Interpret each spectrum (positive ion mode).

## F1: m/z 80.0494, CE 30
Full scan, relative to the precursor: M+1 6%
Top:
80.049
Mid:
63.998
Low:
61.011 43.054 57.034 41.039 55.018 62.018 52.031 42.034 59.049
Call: Best ion formula, uncertain: C5H6N+. It comes off at 351 s.

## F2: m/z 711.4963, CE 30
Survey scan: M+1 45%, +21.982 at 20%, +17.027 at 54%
Top:
599.502 [C39H67O4+ loss of CH5O4P]
Mid:
600.506 81.070 [C6H9+] 95.085 [C7H11+] 598.490 711.489 [C40H72O8P+ precursor] 134.982 337.274 [C21H37O3+] 109.101 [C8H13+] 597.488 [C39H65O4+ loss of CH7O4P] 169.026 [C4H10O5P+]
Low:
93.070 [C7H9+] 121.101 [C9H13+] 123.117 [C9H15+] 263.237 [C18H31O+] 113.000 [CH6O4P+] 107.086 [C8H11+] 577.518 [C37H69O4+ loss of C3H3O4P]
Call: Tentatively CCCCCC=CCC=CCCCCCCCC(=O)OCC(COP(=O)(O)OC)OC(=O)CCCCCCCC=CCC=CCCCCC or a related isomer (C40H71O8P, [M+H]+). It comes off at 352 s.
Chance of each structure for C40H71O8P [M+H]+: CCCCCC=CCC=CCCCCCCCC(=O)OCC(COP(=O)(O)OC)OC(=O)CCCCCCCC=CCC=CCCCCC (0.55) | other (0.45)

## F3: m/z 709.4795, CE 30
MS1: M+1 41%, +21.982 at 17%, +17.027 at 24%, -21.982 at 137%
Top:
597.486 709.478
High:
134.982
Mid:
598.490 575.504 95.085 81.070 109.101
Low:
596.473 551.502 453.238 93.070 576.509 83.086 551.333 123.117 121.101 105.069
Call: Likely formula C38H71O8P ([M+Na]+, ion C38H71NaO8P+). It comes off at 352 s.

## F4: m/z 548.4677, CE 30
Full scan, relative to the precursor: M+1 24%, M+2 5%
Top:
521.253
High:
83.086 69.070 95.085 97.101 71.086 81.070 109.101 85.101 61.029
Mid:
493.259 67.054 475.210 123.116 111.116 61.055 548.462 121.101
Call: Low-mass fragments fit 121.101 C9H13+, 109.101 C8H13+, 97.101 C7H13+, 95.085 C7H11+, 85.101 C6H13+, 83.086 C6H11+, 81.070 C6H9+, 71.086 C5H11+, 69.070 C5H9+, 67.054 C5H7+, 61.029 C2H5O2+. It comes off at 352 s.

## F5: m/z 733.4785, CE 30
Top:
575.503 [C37H67O4+ loss of C3H4NaO4P] 576.507
High:
621.485
Mid:
733.472 [C40H71NaO8P+ precursor] 577.515 134.982 [CH5NaO4P+] 81.070 [C6H9+] 95.086 [C7H11+] 169.026 109.101 [C8H13+] 313.274 [C19H37O3+] 622.488 599.502 83.086 [C6H11+] 123.117 [C9H15+]
Low:
337.274 [C21H37O3+] 97.101 [C7H13+] 407.255
Call: Tentatively CCCCCC=CCC=CCCCCCCCC(=O)OCC(COP(=O)(O)OC)OC(=O)CCCCCCCC=CCC=CCCCCC or a related isomer (C40H71O8P, [M+Na]+). This ion alone may not settle the call. The spectrum may be mixed. It comes off at 353 s.

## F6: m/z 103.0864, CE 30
Top:
60.081 [C3H10N+ loss of HNCO] 84.081
High:
58.065 [C3H8N+ loss of CH3NO]
Mid:
60.044 [C2H6NO+ loss of C2H5N] 43.054 [C3H7+ loss of CH4N2O] 59.060 [C2H7N2+ loss of C2H4O] 44.050 [C2H6N+ loss of C2H5NO] 57.070 85.084 85.065 41.039 [C3H5+ loss of CH6N2O] 42.034 [C2H4N+ loss of C2H7NO] 56.050 [C3H6N+ loss of CH5NO] 85.076 [C4H9N2+ loss of H2O] 87.044 61.084
Low:
86.060 45.034
Call: Likely formula C4H10N2O ([M+H]+, ion C4H11N2O+). The spectrum may be mixed. It comes off at 353 s.

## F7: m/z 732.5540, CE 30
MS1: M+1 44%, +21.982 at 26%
Top:
575.503 [C37H67O4+ loss of C3H12NO4P]
Mid:
621.485 [C34H70O7P+ loss of C6H9NO] 576.507 134.982 95.085 [C7H11+] 81.070 [C6H9+] 169.026 [C4H10O5P+] 620.472 109.101 [C8H13+] 603.534 [C39H71O4+ loss of CH8NO4P] 599.504 [C39H67O4+ loss of CH12NO4P]
Low:
313.273 [C19H37O3+] 83.086 [C6H11+] 574.494 619.469 123.117 337.274 453.240
Call: Best ion formula, uncertain: C40H79NO8P+. It comes off at 353 s.

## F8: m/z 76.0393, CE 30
Top:
76.039 [C2H6NO2+ precursor]
High:
59.037
Mid:
58.065 43.018 60.044
Low:
44.013 [CH2NO+ loss of CH4O] 47.069 59.073 46.065 58.029 57.045
Call: Likely formula C2H5NO2 ([M+H]+, ion C2H6NO2+). It comes off at 353 s.
Chance of each structure for C2H5NO2 [M+H]+: Acetohydroxamic acid, CC(=O)NO (0.19) | aci-nitroethane, CC=[N+]([O-])O (0.14) | 1-hydroperoxyethenamine, C=C(N)OO (0.03) | other (0.64)

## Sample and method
Source: Medicago sativa (alfalfa silage)
Acquired on: Thermo Orbitrap Exploris 120
This injection: method: positive mode; material: alfalfa silage; treatment: no inoculation (water spray control); factor: No inoculation; sample source: CK Silage; chromatography: Reversed phase; Phenomenex Kinetex HILIC (50 x 2.1 mm, 2.6 μm)
Title: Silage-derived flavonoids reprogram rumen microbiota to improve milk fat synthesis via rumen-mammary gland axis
